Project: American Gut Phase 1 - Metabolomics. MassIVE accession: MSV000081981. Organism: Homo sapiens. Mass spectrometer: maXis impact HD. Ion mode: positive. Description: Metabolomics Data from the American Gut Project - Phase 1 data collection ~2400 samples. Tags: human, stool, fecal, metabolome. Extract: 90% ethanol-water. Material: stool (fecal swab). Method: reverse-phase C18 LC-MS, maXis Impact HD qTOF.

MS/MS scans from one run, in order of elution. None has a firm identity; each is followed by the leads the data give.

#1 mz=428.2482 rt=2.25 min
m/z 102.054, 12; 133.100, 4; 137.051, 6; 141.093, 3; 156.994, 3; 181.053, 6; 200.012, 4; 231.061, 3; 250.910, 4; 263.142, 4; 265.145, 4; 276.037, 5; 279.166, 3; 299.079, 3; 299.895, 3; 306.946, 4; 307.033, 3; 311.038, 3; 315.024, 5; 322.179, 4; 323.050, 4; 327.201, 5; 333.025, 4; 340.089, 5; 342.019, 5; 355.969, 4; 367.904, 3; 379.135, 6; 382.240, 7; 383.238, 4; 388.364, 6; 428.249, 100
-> Mass differences fit CH2O2 to 382.240. Fragments with one fitting formula: 133.100 C10H13+, 102.054 C4H8NO2+.

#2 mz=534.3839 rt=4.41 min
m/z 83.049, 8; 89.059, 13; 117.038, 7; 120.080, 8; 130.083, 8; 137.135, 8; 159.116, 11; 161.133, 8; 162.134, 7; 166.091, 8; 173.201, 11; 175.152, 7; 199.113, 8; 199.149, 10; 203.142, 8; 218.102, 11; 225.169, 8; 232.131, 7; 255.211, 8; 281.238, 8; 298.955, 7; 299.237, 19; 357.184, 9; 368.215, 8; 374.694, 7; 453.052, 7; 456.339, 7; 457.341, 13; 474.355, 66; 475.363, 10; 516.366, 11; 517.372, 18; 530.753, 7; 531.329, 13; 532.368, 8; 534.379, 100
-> Fragments with one fitting formula: 173.201 C10H25N2+, 161.133 C12H17+, 159.116 C12H15+, 120.080 C8H10N+, 89.059 C4H9O2+, 83.049 C5H7O+. Possible markers: 89.059 (polyethylene glycol unit).

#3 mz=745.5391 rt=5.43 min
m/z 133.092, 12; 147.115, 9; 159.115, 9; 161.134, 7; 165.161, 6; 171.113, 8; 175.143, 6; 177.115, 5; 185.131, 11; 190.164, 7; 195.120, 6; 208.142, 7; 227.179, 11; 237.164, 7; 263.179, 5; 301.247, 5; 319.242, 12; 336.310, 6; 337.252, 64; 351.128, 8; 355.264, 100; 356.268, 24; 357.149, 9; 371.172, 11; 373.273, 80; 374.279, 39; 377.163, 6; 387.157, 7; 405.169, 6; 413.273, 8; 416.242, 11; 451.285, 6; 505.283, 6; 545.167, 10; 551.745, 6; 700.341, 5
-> Ion formula probably C48H73O6+.
Peaks:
  451.285: C29H39O4+
  405.169: C25H25O5+
  387.157: C25H23O4+
  373.273: C24H37O3+
  357.149: C24H21O3+
  355.264: C24H35O2+
  337.252: C24H33O+
  319.242: C24H31+
  263.179: C20H23+
  237.164: C18H21+
  227.179: C17H23+
  185.131: C14H17+
